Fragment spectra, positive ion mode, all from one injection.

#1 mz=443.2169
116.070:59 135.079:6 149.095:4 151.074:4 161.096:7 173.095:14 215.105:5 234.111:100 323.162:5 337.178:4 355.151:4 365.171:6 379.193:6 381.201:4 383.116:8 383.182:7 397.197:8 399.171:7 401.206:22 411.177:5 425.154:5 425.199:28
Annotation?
Neutral losses: C2H2O to 401.206. Fragments with one fitting formula: 116.070 C5H10NO2+. Elutes at 6.4 min.

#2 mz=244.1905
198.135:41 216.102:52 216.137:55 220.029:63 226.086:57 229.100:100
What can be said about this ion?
The ion is C13H26NO3+. This scan alone may not settle the call. Elutes at 6.4 min.

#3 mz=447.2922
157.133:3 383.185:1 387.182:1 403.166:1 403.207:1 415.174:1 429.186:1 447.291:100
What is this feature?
Best ion formula, uncertain: C21H44NaO8+. This ion alone may not settle the call. Elutes at 6.4 min.

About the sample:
Source given for the study: environmental samples
Instrument: LTQ Orbitrap Elite
Material: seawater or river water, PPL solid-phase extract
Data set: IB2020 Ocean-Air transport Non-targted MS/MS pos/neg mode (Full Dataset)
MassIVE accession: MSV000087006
